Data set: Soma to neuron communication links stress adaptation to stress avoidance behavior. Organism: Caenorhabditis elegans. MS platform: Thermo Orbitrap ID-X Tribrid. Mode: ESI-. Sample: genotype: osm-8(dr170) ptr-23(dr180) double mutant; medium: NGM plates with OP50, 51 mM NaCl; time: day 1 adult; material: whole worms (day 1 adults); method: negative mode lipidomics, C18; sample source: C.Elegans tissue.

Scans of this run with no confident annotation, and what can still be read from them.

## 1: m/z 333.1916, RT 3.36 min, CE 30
- 202.054/206
- 126.144/246
- 113.061/305 <C6H9O2->
- 104.144/209
- 87.009/420 <C3H3O3->
- 73.029/281 <C3H5O2->
- 59.014/999 <C2H3O2->
- 55.086/201
Result: Best ion formula, uncertain: C16H29O7-. A better scan would help confirm this. The spectrum may be mixed.

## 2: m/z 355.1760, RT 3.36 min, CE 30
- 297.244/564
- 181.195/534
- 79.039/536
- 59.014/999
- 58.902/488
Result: Best ion formula, uncertain: C18H27O7-. A better scan would help confirm this. The spectrum may be mixed.

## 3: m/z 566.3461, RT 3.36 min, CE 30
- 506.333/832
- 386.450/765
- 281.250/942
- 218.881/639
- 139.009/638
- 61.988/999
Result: Best ion formula, uncertain: C27H53NO9P-.

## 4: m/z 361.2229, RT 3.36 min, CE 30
- 339.082/152
- 170.071/160
- 129.055/156 <C6H9O3->
- 116.879/160
- 99.045/226 <C5H7O2->
- 59.014/999 <C2H3O2->
- 58.997/163
Result: Best ion formula, uncertain: C18H33O7-. The spectrum may be mixed.

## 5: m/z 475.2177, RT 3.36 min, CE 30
- 59.014/999 <C2H3O2->
Result: Best ion formula, uncertain: C22H35O11-. The spectrum may be mixed.

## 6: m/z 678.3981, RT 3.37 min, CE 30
- 604.363/112 <C30H55NO9P- (C3H6O2 lost)>
- 506.326/130 <C25H49NO7P->
- 281.249/429 <C18H33O2->
- 224.071/42
- 129.056/77 <C6H9O3->
- 115.040/999 <C5H7O3->
Result: C33H61NO11P-; most likely C31H58NO9P as [M+CH3COO]-. No structure assigned. Likely class: Glycerophospholipids.

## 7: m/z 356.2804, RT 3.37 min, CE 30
- 194.826/169
- 161.666/132
- 141.309/150
- 127.178/173
- 59.014/999 <C2H3O2->
- 50.697/150
Result: Composition C20H38NO4-; not identified further. A better scan would help confirm this.

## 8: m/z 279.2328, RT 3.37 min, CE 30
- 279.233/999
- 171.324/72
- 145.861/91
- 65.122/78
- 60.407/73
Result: Composition C18H31O2-; not identified further. A better scan would help confirm this.

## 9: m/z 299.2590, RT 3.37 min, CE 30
- 299.259/999 <C18H35O3- (precursor)>
- 276.335/109
- 217.004/336
- 87.009/143 <C3H3O3->
- 73.029/130 <C3H5O2->
- 59.014/205 <C2H3O2->
Result: Best ion formula, uncertain: C18H35O3-. Another ion of the same compound would help confirm this. The spectrum may be mixed.

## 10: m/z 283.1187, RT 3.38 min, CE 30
- 283.120/999 <C14H19O6- (precursor)>
- 207.039/652
- 99.045/947 <C5H7O2->
- 87.009/660 <C3H3O3->
- 83.051/930 <C5H7O->
- 57.035/706 <C3H5O->
Result: C14H19O6-; most likely C14H20O6 as [M-H]-. No structure assigned. The spectrum may be mixed.
Ranked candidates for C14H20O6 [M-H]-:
- Citrinoviric acid, CC=CCCC(=O)CCC1(C)OC(C)(C(=O)O)OC1=O: 0.48
- CC=CC(=O)CCCCC1(C)OC(C)(C(=O)O)OC1=O: 0.04
- something else: 0.48

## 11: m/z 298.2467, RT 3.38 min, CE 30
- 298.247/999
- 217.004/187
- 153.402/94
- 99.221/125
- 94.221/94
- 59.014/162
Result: Composition C18H33O3-; not identified further. What was isolated is the M+1 isotope of that ion.

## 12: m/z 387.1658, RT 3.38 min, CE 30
- 370.140/287
- 348.729/242
- 167.992/207
- 143.073/337
- 117.120/244
- 97.066/232 <C6H9O->
- 87.009/292 <C3H3O3->
- 59.014/999 <C2H3O2->
- 58.950/288
Result: Best ion formula, uncertain: C18H27O9-. A better scan would help confirm this. The spectrum may be mixed.

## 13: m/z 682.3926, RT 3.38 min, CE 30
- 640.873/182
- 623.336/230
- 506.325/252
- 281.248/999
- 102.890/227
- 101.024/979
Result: Formula candidates: C32H61NO12P- (64% of fragment height). Top candidate: [M-H]- of C32H62NO12P. If C32H61NO12P-: fragments: 506.325 C25H49NO7P-, 281.248 C18H33O2-, 101.024 C4H5O3-.

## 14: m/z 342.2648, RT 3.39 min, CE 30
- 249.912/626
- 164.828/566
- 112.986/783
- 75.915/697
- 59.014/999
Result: Best ion formula, uncertain: C19H36NO4-. Some main peaks are unassigned, so the spectrum may be mixed.

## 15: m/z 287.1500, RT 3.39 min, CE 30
- 252.927/80
- 228.983/72
- 227.975/125
- 214.071/71
- 203.973/122
- 192.835/70
- 96.860/70
- 87.009/207 <C3H3O3->
- 59.014/999 <C2H3O2->
Result: Best ion formula, uncertain: C14H23O6-. The spectrum may be mixed.
